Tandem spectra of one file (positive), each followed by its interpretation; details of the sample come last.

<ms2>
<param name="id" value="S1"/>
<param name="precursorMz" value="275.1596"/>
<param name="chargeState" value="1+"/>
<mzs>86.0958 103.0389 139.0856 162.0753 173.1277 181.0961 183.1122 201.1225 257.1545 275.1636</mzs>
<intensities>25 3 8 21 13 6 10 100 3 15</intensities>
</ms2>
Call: Ion C12H23N2O5+, likely [M+H]+ of C12H22N2O5; structure open. Likely class: Carboxylic acids and derivatives. Confidence 0.85. tR 102 s.
Fragment ions: 201.1225 C9H17N2O3+; 183.1122 C9H15N2O2+; 181.0961 C9H13N2O2+; 173.1277 C8H17N2O2+; 162.0753 C6H12NO4+; 139.0856 C7H11N2O+; 86.0958 C5H12N+

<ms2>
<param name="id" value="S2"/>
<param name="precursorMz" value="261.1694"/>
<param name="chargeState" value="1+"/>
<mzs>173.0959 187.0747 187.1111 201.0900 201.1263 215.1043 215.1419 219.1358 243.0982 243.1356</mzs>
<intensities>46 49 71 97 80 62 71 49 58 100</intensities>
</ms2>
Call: Best ion formula, uncertain: C13H25O5+. This ion alone may not settle the call. tR 379 s.

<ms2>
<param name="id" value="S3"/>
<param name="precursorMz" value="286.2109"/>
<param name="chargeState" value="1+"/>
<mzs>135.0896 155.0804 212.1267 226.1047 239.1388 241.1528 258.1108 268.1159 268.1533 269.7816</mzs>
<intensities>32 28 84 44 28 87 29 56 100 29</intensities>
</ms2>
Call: Precursor loses C2H7N to 241.1528. Small ions: 155.0804 C7H11N2O2+. No formula scored well. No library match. tR 130 s.

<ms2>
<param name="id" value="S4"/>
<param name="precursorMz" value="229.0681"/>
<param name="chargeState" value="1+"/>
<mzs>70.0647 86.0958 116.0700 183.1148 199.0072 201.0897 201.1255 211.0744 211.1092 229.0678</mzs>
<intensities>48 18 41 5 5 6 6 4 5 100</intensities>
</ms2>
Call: Small ions: 70.0647 C4H8N+. No formula scored well. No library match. tR 118 s.

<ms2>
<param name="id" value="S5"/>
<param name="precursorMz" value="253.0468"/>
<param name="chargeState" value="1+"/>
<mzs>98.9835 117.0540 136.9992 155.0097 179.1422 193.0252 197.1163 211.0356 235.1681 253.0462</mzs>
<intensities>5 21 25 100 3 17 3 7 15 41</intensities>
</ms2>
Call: Precursor loses C2H4O2 to 193.0252. Candidate ion formulas, none certain: C8H14O7P+ (score 0.57, explains 67%); C13H10NaO4+ (score 0.23, explains 70%). If right, neutral C8H13O7P, [M+H]+. If C8H14O7P+: main product ions: 211.0356 C6H12O6P+, 193.0252 C6H10O5P+, 155.0097 C3H8O5P+, 136.9992 C3H6O4P+, 117.0540 C5H9O3+, 98.9835 H4O4P+. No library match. tR 539 s.

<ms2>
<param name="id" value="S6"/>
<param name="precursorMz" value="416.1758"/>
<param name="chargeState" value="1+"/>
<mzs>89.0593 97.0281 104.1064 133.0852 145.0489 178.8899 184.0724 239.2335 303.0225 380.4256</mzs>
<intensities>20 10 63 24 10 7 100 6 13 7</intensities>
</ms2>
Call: Small ions: 145.0489 C6H9O4+, 133.0852 C6H13O3+, 104.1064 C5H14NO+, 97.0281 C5H5O2+, 89.0593 C4H9O2+. No formula scored well. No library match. tR 51 s.

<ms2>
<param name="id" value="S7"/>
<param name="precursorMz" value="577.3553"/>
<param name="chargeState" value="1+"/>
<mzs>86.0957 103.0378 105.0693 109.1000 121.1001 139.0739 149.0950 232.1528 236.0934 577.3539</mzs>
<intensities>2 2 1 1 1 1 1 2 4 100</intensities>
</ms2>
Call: Small ions: 149.0950 C10H13O+, 121.1001 C9H13+, 105.0693 C8H9+, 86.0957 C5H12N+. No formula scored well. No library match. tR 524 s.

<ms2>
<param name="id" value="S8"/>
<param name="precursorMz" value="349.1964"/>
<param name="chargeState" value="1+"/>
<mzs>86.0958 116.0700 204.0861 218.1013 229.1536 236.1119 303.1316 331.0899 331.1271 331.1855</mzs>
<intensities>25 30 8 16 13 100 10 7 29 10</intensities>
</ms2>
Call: Best ion formula, uncertain: C15H29N2O7+. Confidence 0.54. tR 127 s.
Fragment ions: 331.1855 C15H27N2O6+; 236.1119 C9H18NO6+; 229.1536 C11H21N2O3+; 218.1013 C9H16NO5+; 204.0861 C8H14NO5+; 116.0700 C5H10NO2+; 86.0958 C5H12N+

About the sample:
Source given for the study: environmental samples
Acquired on: LTQ Orbitrap Elite
This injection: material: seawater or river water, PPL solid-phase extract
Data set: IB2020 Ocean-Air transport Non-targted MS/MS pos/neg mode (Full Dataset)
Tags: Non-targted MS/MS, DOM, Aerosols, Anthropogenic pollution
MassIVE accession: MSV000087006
